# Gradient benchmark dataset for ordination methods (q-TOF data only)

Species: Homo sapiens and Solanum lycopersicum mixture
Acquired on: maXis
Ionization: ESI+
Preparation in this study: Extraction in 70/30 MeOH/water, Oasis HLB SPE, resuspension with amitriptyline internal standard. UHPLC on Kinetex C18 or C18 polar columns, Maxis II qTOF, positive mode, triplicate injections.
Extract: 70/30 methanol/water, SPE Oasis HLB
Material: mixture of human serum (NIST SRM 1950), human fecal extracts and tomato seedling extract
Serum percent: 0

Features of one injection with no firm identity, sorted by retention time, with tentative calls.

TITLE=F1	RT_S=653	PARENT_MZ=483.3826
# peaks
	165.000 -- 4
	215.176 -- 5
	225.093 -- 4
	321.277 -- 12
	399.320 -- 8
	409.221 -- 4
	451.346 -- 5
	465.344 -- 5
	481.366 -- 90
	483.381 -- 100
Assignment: Formula candidates: C27H51N2O5+ (score 0.15, explains 36%).

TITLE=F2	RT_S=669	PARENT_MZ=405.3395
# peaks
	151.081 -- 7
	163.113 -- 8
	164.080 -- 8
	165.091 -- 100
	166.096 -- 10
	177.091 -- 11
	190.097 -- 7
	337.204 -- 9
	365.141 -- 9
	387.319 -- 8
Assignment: Low-mass fragments fit 163.113 C11H15O+. Formula candidates: C26H45O3+ (score 0.21, explains 26%).

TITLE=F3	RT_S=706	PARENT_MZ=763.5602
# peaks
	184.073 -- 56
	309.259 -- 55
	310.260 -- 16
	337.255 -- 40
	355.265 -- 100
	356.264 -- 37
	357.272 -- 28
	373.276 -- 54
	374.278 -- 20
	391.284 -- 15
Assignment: No confident match or formula.

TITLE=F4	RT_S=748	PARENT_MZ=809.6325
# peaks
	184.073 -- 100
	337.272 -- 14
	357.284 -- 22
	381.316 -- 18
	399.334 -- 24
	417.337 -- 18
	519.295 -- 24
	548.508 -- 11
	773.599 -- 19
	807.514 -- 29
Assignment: No annotation.

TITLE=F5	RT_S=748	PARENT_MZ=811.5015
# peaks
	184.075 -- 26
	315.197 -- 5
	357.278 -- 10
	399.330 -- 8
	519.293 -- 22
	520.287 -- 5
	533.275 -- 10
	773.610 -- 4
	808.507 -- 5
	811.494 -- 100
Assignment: Not annotated.

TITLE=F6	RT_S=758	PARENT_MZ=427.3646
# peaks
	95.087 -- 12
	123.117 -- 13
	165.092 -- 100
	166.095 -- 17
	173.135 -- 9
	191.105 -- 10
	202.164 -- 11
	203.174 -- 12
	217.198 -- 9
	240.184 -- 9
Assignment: Low-mass fragments fit 165.092 C10H13O2+, 123.117 C9H15+.

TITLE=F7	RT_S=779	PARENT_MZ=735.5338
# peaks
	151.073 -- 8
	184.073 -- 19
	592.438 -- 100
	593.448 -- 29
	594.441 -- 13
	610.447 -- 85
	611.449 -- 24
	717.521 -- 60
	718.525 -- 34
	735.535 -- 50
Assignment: Mass differences fit H2O to 717.521.

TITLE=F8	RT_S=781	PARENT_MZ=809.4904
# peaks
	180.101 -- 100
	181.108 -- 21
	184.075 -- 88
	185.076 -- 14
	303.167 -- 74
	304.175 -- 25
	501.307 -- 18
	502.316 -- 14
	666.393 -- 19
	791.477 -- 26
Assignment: Mass differences fit H2O to 791.477.

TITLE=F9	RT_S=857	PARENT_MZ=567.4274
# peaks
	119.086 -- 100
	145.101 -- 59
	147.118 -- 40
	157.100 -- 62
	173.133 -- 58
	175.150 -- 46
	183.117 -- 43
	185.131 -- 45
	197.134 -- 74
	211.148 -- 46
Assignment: Likely formula C40H54O2 ([M+H]+, ion C40H55O2+). Estimated probability 0.83.
Annotated peaks: 119.086 C9H11+; 145.101 C11H13+; 147.118 C11H15+; 173.133 C13H17+; 183.117 C14H15+; 197.134 C15H17+; 211.148 C16H19+

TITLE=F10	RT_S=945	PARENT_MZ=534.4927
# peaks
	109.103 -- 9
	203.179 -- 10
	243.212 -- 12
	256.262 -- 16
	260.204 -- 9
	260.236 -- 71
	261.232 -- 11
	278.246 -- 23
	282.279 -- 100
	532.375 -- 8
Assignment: Likely the lipid Cer 34:3;O2 (C34H63NO3, [M+H]+). Estimated probability 0.74.
Annotated peaks: 203.179 C15H23+; 243.212 C18H27+; 282.279 C18H36NO+
